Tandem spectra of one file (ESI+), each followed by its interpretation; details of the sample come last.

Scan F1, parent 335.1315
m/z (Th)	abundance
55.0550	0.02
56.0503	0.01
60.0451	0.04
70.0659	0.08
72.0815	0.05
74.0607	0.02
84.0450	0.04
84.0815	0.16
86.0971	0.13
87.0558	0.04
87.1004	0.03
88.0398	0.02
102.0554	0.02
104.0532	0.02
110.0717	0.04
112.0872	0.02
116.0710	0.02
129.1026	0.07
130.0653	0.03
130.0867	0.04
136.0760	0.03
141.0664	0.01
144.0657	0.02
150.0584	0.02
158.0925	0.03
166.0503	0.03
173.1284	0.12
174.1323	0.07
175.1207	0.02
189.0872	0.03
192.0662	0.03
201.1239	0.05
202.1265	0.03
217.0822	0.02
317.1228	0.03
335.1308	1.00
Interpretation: Losses from the precursor: H2O to 317.1228. Low-mass fragments fit 158.0925 C6H12N3O2+, 144.0657 C6H10NO3+, 141.0664 C6H9N2O2+, 136.0760 C8H10NO+, 130.0867 C6H12NO2+, 130.0653 C9H8N+, 129.1026 C6H13N2O+, 116.0710 C5H10NO2+, 112.0872 C5H10N3+, 110.0717 C5H8N3+, 102.0554 C4H8NO2+, 88.0398 C3H6NO2+, 87.0558 C3H7N2O+, 86.0971 C5H12N+, 84.0815 C5H10N+, 84.0450 C4H6NO+, 74.0607 C3H8NO+, 72.0815 C4H10N+, 70.0659 C4H8N+, 60.0451 C2H6NO+, 55.0550 C4H7+. Possible markers: 136.0760 (tyrosine immonium), 130.0653 (indole methylene), 110.0717 (histidine immonium). RT 27 s.

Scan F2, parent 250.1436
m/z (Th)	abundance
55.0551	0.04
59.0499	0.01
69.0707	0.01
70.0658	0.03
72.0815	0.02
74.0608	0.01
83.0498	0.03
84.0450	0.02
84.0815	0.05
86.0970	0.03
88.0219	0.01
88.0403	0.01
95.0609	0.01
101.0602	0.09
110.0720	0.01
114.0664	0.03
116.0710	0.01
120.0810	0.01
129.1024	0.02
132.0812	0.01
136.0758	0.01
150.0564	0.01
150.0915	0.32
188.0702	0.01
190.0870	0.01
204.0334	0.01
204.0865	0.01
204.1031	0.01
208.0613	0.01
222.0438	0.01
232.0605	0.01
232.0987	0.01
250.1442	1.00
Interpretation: Tentative composition C14H20NO3+. RT 30 s.
Fragment ions: 55.0551 C4H7+; 70.0658 C4H8N+; 72.0815 C4H10N+; 83.0498 C5H7O+; 84.0450 C4H6NO+; 84.0815 C5H10N+; 86.0970 C5H12N+; 101.0602 C5H9O2+; 150.0915 C9H12NO+; 250.1442 precursor

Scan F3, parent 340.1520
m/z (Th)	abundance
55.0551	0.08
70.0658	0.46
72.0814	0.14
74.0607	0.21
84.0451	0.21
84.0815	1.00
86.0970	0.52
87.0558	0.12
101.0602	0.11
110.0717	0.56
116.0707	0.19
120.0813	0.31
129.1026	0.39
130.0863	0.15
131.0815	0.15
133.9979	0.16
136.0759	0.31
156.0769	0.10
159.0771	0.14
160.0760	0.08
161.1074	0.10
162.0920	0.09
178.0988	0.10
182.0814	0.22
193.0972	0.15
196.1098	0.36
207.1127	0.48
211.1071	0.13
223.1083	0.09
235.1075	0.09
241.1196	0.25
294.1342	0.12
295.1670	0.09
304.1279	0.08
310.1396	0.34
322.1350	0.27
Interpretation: Low-mass fragments fit 161.1074 C10H13N2+, 159.0771 C6H11N2O3+, 156.0769 C6H10N3O2+, 136.0759 C8H10NO+, 131.0815 C5H11N2O2+, 130.0863 C6H12NO2+, 129.1026 C6H13N2O+, 120.0813 C8H10N+, 116.0707 C5H10NO2+, 110.0717 C5H8N3+, 101.0602 C5H9O2+, 87.0558 C3H7N2O+, 86.0970 C5H12N+, 84.0815 C5H10N+, 84.0451 C4H6NO+, 74.0607 C3H8NO+, 72.0814 C4H10N+, 70.0658 C4H8N+. Possible markers: 136.0759 (tyrosine immonium), 120.0813 (phenylalanine immonium), 110.0717 (histidine immonium). RT 33 s.

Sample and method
Species: Homo sapiens
MS platform: Q Exactive
Run details: treatment: anti-inflammatory diet; method: C18 reverse phase, ESI positive, Q Exactive; material: feces; extract: methanol-water (1:1); clinical group: rheumatoid arthritis; time: visit T2
Study: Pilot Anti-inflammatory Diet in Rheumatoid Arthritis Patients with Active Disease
